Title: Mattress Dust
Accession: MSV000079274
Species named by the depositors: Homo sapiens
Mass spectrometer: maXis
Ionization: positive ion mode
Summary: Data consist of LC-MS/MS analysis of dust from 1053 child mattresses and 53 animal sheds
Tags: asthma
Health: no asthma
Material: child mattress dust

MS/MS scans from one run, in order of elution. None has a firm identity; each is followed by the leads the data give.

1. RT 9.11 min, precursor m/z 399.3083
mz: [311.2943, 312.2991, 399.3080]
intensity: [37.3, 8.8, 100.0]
ann: ["C20H39O2+", null, "C21H44NaO5+ precursor"]
ID: [M+Na]+ of C21H44O5; a weak lead is 2-[2-[2-(2-tridecan-7-yloxyethoxy)ethoxy]ethoxy]ethanol, CCCCCCC(CCCCCC)OCCOCCOCCOCCO or something close to it. Likely class: Organooxygen compounds. Another ion of the same compound would help confirm this.

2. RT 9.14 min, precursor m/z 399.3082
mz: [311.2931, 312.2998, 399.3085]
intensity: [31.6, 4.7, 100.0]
ann: ["C20H39O2+", null, "C21H44NaO5+ precursor"]
ID: [M+Na]+ of C21H44O5; a weak lead is 2-[2-[2-(2-tridecan-7-yloxyethoxy)ethoxy]ethoxy]ethanol, CCCCCCC(CCCCCC)OCCOCCOCCOCCO or something close to it. Another ion of the same compound would help confirm this.

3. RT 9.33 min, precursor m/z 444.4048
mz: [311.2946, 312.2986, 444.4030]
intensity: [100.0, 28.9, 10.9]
ann: ["C20H39O2+", null, "C26H54NO4+ precursor"]
ID: Ion formula probably C26H54NO4+. This scan alone may not settle the call.

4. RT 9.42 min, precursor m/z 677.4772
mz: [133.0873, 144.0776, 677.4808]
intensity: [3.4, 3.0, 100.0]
ann: ["C6H13O3+", null, "C34H70NaO11+ precursor"]
ID: [M+Na]+ of C34H70O11; a weak lead is CCCCCCCCCCCCCCOCCOCCOCCOCCOCCOCCOCCOCCOCCOCCO or something close to it. Another ion of the same compound would help confirm this.

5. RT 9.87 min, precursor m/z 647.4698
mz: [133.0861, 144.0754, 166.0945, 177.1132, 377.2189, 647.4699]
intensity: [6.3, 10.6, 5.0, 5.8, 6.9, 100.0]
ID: Ion formula probably C33H68NaO10+. This scan alone may not settle the call.

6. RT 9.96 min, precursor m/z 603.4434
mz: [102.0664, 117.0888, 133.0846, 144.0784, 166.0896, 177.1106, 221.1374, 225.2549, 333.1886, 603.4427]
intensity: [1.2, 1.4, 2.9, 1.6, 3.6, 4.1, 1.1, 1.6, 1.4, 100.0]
ann: [null, null, null, null, null, null, null, "C16H33+", "C14H30NaO7+", "C31H64NaO9+ precursor"]
ID: Ion C31H64NaO9+, likely [M+Na]+ of C31H64O9; structure open.
Chance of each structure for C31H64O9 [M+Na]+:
- 0.28 CCCCCCCCCCCCCCCOCCOCCOCCOCCOCCOCCOCCOCCO
- 0.16 CCCCCCCCCCCCCOCCOCCOCCOCCOCCOCCOCCOCCOCC
- 0.04 CCCCCCCCCCCCOCC(C)OCC(C)OCC(C)OCCOCCOCCOCCOCCO
- 0.52 other

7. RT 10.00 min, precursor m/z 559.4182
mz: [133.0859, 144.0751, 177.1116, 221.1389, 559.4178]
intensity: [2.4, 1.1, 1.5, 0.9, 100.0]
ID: Ion formula probably C29H60NaO8+. Another ion of the same compound would help confirm this.

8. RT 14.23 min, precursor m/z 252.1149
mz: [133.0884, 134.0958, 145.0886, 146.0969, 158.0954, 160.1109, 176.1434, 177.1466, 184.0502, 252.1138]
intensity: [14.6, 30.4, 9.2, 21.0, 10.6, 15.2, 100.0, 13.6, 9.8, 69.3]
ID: Ranked ion formulas (unconfirmed): C14H19ClNO+ (score 0.45, explains 83%).

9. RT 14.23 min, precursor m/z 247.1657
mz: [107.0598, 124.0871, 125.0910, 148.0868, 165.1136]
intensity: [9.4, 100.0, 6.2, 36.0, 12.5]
ann: ["C6H7N2+", "C6H10N3+", null, "C8H10N3+", "C8H13N4+"]
ID: Ion formula probably C12H19N6+.
